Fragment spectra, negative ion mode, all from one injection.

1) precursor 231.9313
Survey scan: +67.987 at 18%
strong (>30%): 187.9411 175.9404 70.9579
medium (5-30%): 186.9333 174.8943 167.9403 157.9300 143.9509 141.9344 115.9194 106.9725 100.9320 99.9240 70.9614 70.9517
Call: Reads as inorganic or metal-containing ion. Estimated probability 0.80. tR 23.6 min. Collision energy 21.5.

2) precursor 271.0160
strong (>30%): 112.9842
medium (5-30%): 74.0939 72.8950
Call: Reads as inorganic or metal-containing ion. A better scan would help confirm this. Estimated probability 0.78. tR 23.6 min. Collision energy 21.5.

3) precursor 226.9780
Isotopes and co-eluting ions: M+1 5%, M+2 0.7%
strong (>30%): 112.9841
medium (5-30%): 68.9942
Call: Reads as inorganic or metal-containing ion. A better scan would help confirm this. Estimated probability 0.78. tR 23.6 min. Collision energy 21.5.

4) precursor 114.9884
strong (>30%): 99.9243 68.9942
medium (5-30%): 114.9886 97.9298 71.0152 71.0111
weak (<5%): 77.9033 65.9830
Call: Reads as inorganic or metal-containing ion. A better scan would help confirm this. Estimated probability 0.76. The spectrum may be mixed. tR 23.6 min. Collision energy 21.5.

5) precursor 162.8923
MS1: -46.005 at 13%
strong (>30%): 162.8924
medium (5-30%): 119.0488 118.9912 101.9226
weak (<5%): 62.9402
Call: Reads as inorganic or metal-containing ion. A better scan would help confirm this. Estimated probability 0.78. tR 23.6 min. Collision energy 21.5.

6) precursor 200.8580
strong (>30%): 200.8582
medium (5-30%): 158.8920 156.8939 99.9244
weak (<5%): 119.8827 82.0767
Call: Reads as inorganic or metal-containing ion. Estimated probability 0.65. tR 23.6 min. Collision energy 21.5.

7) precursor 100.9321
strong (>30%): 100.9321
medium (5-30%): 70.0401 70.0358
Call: Reads as inorganic or metal-containing ion. A better scan would help confirm this. Estimated probability 0.77. tR 23.6 min. Collision energy 21.5.

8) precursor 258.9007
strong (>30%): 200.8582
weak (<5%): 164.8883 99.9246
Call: Reads as inorganic or metal-containing ion. A better scan would help confirm this. Estimated probability 0.78. tR 23.6 min. Collision energy 21.5.

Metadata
Species: Solanum lycopersicum
Acquired on: Thermo Q Exactive Plus Orbitrap
Sample: extract: isopropanol/chloroform/methanol lipid extraction; material: roots; strain: Moneymaker; method: C30 reversed phase, negative mode; treatment: hypoxia (48 h waterlogging); chromatography: Reversed phase; Thermo Accucore C30 (150 x 2.1mm,2.6um)
Dataset: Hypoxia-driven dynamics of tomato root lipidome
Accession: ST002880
